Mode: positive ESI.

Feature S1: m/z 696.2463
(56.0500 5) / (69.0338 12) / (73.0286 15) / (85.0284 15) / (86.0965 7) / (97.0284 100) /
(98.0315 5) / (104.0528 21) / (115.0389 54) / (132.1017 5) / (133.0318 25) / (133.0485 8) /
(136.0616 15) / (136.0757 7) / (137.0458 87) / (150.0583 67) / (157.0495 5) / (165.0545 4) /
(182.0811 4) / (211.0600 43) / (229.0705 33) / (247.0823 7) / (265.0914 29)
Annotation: Fragments with one fitting formula: 115.0389 C5H7O3+, 86.0965 C5H12N+, 85.0284 C4H5O2+, 73.0286 C3H5O2+, 69.0338 C4H5O+, 56.0500 C3H6N+. Formula: undetermined. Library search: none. tR 22 s.

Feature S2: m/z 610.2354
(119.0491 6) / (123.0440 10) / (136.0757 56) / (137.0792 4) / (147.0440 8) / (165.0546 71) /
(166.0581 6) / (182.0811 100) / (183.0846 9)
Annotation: Ion formula probably C26H36N5O12+. This ion alone may not settle the call. tR 23 s.

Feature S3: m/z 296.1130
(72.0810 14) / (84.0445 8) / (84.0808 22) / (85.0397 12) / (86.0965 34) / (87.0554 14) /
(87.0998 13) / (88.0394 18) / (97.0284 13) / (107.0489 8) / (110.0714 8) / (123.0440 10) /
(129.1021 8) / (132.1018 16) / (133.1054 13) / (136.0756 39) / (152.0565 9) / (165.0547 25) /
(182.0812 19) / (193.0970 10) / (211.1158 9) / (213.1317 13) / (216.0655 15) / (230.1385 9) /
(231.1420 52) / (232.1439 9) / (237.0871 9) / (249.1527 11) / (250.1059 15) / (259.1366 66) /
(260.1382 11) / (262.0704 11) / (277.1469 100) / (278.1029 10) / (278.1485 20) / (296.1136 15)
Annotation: Fragments with one fitting formula: 88.0394 C3H6NO2+, 87.0554 C3H7N2O+, 86.0965 C5H12N+, 85.0397 C3H5N2O+, 84.0808 C5H10N+, 84.0445 C4H6NO+, 72.0810 C4H10N+. Commonly read as 86.0965 (leucine or isoleucine immonium), 84.0808 (lysine or pipecolate immonium), though other structures fit. Formula: undetermined. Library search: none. tR 27 s.

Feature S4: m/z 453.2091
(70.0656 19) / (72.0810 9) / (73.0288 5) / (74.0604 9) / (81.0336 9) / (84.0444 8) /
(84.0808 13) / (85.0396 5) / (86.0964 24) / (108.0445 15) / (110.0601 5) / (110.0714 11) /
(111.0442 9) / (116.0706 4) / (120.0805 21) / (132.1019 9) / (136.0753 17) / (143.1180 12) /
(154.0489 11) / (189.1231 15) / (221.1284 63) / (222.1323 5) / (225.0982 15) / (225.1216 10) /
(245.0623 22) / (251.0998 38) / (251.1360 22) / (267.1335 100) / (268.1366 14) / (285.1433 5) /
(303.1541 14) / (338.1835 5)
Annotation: Fragments with one fitting formula: 86.0964 C5H12N+, 84.0808 C5H10N+, 84.0444 C4H6NO+, 74.0604 C3H8NO+, 73.0288 C3H5O2+, 72.0810 C4H10N+, 70.0656 C4H8N+. Commonly read as 86.0964 (leucine or isoleucine immonium), 70.0656 (proline immonium), though other structures fit. Formula: undetermined. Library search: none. tR 41 s.

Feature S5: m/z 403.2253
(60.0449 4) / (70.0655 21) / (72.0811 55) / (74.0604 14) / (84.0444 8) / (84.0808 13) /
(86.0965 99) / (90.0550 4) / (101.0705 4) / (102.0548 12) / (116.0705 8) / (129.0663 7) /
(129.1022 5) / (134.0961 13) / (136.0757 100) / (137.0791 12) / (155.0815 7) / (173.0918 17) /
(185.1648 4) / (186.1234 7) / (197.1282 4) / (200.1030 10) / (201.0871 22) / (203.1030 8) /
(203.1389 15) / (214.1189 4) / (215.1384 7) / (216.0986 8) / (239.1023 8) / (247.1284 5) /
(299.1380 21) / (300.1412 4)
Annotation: Fragments with one fitting formula: 173.0918 C7H13N2O3+, 134.0961 C9H12N+, 102.0548 C4H8NO2+, 86.0965 C5H12N+, 84.0808 C5H10N+, 74.0604 C3H8NO+, 72.0811 C4H10N+, 70.0655 C4H8N+. Commonly read as 86.0965 (leucine or isoleucine immonium), 70.0655 (proline immonium), though other structures fit. Formula: undetermined. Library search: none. tR 51 s.

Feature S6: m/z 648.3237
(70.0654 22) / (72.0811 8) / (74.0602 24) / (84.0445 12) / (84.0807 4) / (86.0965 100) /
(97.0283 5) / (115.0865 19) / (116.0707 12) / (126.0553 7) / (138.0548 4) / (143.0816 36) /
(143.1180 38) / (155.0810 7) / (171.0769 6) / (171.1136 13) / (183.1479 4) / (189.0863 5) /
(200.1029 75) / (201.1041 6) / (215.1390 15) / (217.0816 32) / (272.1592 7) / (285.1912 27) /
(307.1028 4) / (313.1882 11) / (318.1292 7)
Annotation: Fragments with one fitting formula: 126.0553 C6H8NO2+, 116.0707 C5H10NO2+, 115.0865 C5H11N2O+, 86.0965 C5H12N+, 84.0445 C4H6NO+, 74.0602 C3H8NO+, 72.0811 C4H10N+, 70.0654 C4H8N+. Commonly read as 86.0965 (leucine or isoleucine immonium), 70.0654 (proline immonium), though other structures fit. Formula: undetermined. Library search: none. tR 93 s.

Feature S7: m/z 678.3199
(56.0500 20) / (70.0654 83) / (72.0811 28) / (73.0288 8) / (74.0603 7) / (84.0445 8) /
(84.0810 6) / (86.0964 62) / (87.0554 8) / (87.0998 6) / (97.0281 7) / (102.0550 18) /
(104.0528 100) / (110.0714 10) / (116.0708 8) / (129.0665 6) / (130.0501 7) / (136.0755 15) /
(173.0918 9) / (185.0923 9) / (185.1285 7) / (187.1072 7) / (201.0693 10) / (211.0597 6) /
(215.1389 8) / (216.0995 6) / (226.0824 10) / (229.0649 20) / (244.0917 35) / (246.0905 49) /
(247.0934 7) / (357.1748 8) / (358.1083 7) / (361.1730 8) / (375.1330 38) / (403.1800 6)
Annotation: Fragments with one fitting formula: 173.0918 C7H13N2O3+, 102.0550 C4H8NO2+, 87.0554 C3H7N2O+, 86.0964 C5H12N+, 84.0445 C4H6NO+, 72.0811 C4H10N+, 70.0654 C4H8N+, 56.0500 C3H6N+. Commonly read as 86.0964 (leucine or isoleucine immonium), 70.0654 (proline immonium), though other structures fit. Formula: undetermined. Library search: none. tR 111 s.

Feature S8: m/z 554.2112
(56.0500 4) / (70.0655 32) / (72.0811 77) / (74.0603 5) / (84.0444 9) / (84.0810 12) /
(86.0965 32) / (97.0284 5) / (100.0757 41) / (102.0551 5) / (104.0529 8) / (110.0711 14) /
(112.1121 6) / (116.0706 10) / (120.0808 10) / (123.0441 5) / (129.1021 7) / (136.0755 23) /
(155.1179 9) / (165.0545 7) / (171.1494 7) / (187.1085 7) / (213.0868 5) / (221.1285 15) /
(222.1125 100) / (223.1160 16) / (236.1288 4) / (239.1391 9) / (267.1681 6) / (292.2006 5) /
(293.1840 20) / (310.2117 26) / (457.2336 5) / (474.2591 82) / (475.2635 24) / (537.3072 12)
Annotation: Fragments with one fitting formula: 116.0706 C5H10NO2+, 112.1121 C7H14N+, 102.0551 C4H8NO2+, 86.0965 C5H12N+, 84.0810 C5H10N+, 84.0444 C4H6NO+, 72.0811 C4H10N+, 70.0655 C4H8N+. Commonly read as 86.0965 (leucine or isoleucine immonium), 70.0655 (proline immonium), though other structures fit. Formula: undetermined. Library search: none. tR 116 s.

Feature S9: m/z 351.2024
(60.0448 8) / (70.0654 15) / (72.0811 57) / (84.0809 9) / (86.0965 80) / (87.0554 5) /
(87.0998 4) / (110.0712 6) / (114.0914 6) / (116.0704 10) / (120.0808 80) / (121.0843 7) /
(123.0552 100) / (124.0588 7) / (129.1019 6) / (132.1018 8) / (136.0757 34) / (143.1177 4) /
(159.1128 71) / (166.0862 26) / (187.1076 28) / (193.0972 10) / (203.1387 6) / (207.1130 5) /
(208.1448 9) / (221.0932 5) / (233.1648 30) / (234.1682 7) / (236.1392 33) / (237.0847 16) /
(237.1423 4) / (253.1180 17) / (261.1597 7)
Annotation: Fragments with one fitting formula: 116.0704 C5H10NO2+, 87.0554 C3H7N2O+, 86.0965 C5H12N+, 84.0809 C5H10N+, 72.0811 C4H10N+, 70.0654 C4H8N+, 60.0448 C2H6NO+. Commonly read as 86.0965 (leucine or isoleucine immonium), 70.0654 (proline immonium), though other structures fit. Tentative formulas, best first: C17H27N4O4+ 0.24. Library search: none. tR 122 s.

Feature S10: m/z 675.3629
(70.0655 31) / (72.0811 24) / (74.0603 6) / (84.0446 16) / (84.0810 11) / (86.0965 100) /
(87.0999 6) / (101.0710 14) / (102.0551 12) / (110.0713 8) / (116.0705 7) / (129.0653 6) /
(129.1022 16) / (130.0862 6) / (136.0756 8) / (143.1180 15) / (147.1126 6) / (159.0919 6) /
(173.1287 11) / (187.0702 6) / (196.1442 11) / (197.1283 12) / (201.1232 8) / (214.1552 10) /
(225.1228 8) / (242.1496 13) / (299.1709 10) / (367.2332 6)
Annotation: Fragments with one fitting formula: 116.0705 C5H10NO2+, 102.0551 C4H8NO2+, 101.0710 C4H9N2O+, 86.0965 C5H12N+, 84.0810 C5H10N+, 84.0446 C4H6NO+, 72.0811 C4H10N+, 70.0655 C4H8N+. Commonly read as 86.0965 (leucine or isoleucine immonium), 84.0446 (glutamate or glutamine fragment), 70.0655 (proline immonium), though other structures fit. Formula: undetermined. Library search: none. tR 123 s.

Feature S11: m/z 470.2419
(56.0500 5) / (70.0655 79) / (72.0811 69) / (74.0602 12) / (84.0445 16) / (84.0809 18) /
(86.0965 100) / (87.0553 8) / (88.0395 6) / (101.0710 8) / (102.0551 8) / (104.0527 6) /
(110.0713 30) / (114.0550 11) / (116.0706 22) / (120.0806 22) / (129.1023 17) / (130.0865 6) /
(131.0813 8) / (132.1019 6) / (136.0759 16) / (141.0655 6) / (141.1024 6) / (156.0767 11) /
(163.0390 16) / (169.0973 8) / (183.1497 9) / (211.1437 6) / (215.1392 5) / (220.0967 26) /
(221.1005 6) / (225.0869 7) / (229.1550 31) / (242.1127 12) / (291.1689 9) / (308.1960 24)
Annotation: Fragments with one fitting formula: 136.0759 C8H10NO+, 116.0706 C5H10NO2+, 86.0965 C5H12N+, 84.0809 C5H10N+, 84.0445 C4H6NO+, 74.0602 C3H8NO+, 72.0811 C4H10N+, 70.0655 C4H8N+. Commonly read as 136.0759 (tyrosine immonium), 86.0965 (leucine or isoleucine immonium), 84.0809 (lysine or pipecolate immonium), though other structures fit. Formula: undetermined. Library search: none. tR 130 s.

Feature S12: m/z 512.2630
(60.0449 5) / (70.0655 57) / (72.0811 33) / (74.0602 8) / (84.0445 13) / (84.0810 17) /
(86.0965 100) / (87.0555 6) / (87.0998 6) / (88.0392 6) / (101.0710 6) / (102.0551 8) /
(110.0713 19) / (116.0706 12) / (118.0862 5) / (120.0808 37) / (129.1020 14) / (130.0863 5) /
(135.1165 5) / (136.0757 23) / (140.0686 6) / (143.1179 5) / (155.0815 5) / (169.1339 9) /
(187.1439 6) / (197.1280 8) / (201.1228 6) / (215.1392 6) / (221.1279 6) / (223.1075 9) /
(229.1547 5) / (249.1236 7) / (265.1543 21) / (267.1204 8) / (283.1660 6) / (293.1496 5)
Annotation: Fragments with one fitting formula: 169.1339 C9H17N2O+, 116.0706 C5H10NO2+, 86.0965 C5H12N+, 84.0810 C5H10N+, 84.0445 C4H6NO+, 74.0602 C3H8NO+, 72.0811 C4H10N+, 70.0655 C4H8N+. Commonly read as 86.0965 (leucine or isoleucine immonium), 84.0810 (lysine or pipecolate immonium), 70.0655 (proline immonium), though other structures fit. Formula: undetermined. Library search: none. tR 132 s.

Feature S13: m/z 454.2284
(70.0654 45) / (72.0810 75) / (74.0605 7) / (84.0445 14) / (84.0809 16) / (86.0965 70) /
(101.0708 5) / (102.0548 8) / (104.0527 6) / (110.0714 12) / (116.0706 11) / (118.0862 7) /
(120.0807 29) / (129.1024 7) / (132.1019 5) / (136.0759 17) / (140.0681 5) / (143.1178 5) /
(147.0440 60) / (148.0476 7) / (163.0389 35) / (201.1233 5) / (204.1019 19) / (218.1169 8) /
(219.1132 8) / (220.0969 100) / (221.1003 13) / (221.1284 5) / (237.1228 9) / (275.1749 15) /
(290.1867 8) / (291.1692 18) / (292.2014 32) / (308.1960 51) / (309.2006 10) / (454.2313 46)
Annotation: Fragments with one fitting formula: 136.0759 C8H10NO+, 116.0706 C5H10NO2+, 102.0548 C4H8NO2+, 86.0965 C5H12N+, 84.0809 C5H10N+, 84.0445 C4H6NO+, 72.0810 C4H10N+, 70.0654 C4H8N+. Commonly read as 136.0759 (tyrosine immonium), 86.0965 (leucine or isoleucine immonium), 84.0809 (lysine or pipecolate immonium), though other structures fit. Formula: undetermined. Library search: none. tR 135 s.

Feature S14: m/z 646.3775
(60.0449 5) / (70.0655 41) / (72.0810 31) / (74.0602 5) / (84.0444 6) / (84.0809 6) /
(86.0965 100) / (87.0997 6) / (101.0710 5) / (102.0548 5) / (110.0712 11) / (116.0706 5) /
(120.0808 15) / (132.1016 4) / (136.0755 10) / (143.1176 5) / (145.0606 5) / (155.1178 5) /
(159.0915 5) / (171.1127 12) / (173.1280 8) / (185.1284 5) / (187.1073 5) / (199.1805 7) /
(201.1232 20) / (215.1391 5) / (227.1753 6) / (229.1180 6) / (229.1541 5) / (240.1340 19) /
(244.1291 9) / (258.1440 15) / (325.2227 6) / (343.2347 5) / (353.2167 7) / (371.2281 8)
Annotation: Fragments with one fitting formula: 159.0915 C10H11N2+, 116.0706 C5H10NO2+, 86.0965 C5H12N+, 84.0809 C5H10N+, 84.0444 C4H6NO+, 72.0810 C4H10N+, 70.0655 C4H8N+. Commonly read as 86.0965 (leucine or isoleucine immonium), 70.0655 (proline immonium), though other structures fit. Formula: undetermined. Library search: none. tR 148 s.

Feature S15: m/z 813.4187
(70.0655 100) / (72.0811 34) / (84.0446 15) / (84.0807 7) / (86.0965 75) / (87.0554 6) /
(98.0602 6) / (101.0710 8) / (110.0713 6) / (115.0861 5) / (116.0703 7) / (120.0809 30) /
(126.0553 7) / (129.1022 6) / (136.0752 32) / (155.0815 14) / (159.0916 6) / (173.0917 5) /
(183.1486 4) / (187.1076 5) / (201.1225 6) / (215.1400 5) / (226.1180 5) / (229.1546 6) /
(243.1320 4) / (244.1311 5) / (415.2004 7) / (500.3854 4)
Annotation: Fragments with one fitting formula: 126.0553 C6H8NO2+, 116.0703 C5H10NO2+, 101.0710 C4H9N2O+, 86.0965 C5H12N+, 84.0807 C5H10N+, 84.0446 C4H6NO+, 72.0811 C4H10N+, 70.0655 C4H8N+. Commonly read as 86.0965 (leucine or isoleucine immonium), 70.0655 (proline immonium), though other structures fit. Formula: undetermined. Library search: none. tR 152 s.

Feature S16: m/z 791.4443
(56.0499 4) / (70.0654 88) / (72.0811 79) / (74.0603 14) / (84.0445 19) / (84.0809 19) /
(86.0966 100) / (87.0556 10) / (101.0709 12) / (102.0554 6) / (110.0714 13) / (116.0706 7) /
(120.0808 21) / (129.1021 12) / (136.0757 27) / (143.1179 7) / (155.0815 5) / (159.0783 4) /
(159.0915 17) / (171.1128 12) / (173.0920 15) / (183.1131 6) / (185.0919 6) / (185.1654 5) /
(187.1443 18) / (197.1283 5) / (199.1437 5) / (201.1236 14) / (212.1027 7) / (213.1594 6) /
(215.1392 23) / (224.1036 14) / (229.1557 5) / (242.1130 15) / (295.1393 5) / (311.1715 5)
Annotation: Fragments with one fitting formula: 159.0915 C10H11N2+, 101.0709 C4H9N2O+, 86.0966 C5H12N+, 84.0809 C5H10N+, 84.0445 C4H6NO+, 74.0603 C3H8NO+, 72.0811 C4H10N+, 70.0654 C4H8N+. Commonly read as 159.0915 (tryptophan immonium), 86.0966 (leucine or isoleucine immonium), 84.0809 (lysine or pipecolate immonium), though other structures fit. Formula: undetermined. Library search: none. tR 153 s.

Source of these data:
Species: Mus musculus
Instrument: Q Exactive
This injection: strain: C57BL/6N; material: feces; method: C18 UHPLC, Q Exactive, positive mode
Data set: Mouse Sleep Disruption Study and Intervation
Keywords: Sleep Disruption
Repository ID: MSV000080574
